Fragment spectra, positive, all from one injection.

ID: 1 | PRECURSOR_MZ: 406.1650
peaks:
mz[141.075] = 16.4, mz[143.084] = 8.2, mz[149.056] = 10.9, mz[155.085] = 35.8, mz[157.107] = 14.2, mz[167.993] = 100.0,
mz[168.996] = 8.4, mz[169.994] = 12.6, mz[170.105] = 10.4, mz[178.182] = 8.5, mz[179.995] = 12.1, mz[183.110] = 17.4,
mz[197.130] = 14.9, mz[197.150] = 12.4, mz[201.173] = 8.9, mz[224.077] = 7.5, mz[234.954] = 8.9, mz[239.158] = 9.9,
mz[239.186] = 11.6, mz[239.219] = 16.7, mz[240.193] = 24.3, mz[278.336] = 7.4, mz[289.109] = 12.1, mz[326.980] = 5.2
Fragments with one fitting formula: 155.085 C12H11+, 141.075 C5H9N4O+. tR 7.9 min.

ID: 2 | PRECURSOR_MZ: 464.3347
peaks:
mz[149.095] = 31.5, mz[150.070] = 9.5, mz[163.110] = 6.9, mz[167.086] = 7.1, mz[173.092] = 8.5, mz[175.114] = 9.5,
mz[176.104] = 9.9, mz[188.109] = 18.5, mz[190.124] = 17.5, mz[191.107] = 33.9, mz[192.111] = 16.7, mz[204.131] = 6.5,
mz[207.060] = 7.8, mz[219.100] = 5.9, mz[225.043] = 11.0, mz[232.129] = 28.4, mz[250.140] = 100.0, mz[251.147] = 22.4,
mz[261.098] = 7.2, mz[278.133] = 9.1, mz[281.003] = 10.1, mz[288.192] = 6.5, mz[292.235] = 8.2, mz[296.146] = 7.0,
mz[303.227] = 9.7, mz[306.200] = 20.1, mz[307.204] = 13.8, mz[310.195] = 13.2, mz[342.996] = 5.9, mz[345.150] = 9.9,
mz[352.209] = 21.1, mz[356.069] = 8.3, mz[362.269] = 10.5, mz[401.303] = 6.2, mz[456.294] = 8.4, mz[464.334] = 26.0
Ion formula probably C27H46NO5+. This scan alone may not settle the call. Some main peaks are unassigned, so the spectrum may be mixed. tR 8.0 min.

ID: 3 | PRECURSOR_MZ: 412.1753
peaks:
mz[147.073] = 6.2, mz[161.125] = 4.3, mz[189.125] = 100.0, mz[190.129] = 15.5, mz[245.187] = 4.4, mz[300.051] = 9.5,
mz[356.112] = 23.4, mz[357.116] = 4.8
Reads as metal adduct ion. (p = 0.54). tR 8.2 min.

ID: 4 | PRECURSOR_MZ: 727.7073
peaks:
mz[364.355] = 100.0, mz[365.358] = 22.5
Possibly a dimer of the ion at 364.355. Formula candidates: C48H91N2O2+, score 0.53. tR 8.4 min.

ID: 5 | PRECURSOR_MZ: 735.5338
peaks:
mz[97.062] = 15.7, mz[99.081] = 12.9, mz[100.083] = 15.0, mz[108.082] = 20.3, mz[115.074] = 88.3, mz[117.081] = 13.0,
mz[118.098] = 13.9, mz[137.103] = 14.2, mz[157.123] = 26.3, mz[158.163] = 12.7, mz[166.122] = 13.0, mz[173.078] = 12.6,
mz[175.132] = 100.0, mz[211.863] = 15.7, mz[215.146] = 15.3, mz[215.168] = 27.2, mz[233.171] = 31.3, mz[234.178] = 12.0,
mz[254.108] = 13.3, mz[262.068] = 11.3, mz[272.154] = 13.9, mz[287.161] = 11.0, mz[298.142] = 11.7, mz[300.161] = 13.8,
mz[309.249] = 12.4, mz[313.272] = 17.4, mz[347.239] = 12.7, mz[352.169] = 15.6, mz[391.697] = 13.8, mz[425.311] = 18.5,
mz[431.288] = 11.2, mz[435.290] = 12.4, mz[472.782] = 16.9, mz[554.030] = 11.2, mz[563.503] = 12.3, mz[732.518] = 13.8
Fragments with one fitting formula: 157.123 C9H17O2+, 118.098 C4H12N3O+. tR 8.6 min.

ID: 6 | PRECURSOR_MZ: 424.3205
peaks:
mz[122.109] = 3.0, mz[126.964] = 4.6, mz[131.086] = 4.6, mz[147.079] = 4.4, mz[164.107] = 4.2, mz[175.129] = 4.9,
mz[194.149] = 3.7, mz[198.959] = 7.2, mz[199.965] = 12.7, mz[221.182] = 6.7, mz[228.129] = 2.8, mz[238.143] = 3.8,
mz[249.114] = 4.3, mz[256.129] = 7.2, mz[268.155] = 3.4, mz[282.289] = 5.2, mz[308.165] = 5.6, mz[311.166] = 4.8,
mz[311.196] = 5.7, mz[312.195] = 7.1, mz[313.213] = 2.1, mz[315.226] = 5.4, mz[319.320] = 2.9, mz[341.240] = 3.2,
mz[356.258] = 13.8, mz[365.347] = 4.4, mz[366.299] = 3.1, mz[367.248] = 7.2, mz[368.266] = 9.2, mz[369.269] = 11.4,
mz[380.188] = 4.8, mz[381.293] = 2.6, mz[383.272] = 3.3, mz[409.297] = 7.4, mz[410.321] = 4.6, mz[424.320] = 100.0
Mass differences fit C5H8 to 356.258. Fragments with one fitting formula: 131.086 C10H11+. tR 8.7 min.

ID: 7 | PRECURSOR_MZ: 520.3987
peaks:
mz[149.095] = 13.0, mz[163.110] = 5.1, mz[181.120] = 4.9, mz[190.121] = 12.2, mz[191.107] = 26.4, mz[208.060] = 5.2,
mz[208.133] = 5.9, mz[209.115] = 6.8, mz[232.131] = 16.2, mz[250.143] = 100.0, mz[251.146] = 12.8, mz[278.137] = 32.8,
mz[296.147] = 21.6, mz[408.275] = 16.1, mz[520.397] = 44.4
Formula candidates: C31H54NO5+, score 0.78. Assuming C31H54NO5+: assigned ions: 408.275 C23H38NO5+, 296.147 C15H22NO5+, 278.137 C15H20NO4+, 250.143 C14H20NO3+, 209.115 C12H17O3+, 208.133 C12H18NO2+, 208.060 C10H10NO4+, 191.107 C12H15O2+, 190.121 C12H16NO+, 181.120 C11H17O2+, 163.110 C11H15O+, 149.095 C10H13O+. tR 8.8 min.

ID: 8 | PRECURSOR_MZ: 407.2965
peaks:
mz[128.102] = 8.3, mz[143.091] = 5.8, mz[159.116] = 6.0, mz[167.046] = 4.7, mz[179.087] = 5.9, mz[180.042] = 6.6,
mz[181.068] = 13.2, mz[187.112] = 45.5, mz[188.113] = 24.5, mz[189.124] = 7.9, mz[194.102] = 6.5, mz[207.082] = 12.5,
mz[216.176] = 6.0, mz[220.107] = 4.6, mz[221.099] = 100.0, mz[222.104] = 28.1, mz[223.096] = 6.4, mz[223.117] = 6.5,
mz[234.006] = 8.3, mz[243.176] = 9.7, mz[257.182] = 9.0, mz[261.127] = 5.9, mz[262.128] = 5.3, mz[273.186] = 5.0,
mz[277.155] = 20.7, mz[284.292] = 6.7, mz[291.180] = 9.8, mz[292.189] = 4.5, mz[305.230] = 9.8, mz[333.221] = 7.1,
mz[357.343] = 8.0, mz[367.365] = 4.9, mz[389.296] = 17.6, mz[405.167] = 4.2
Fragments with one fitting formula: 159.116 C12H15+, 143.091 C5H11N4O+. tR 8.9 min.

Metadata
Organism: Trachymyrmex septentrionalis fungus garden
Acquired on: maXis
Material: fungus garden
Method: C18 UHPLC, maXis Q-TOF ESI
Extract: DCM:MeOH 2:1
Dataset: 20180213 NSF FGA metadata MassIVE
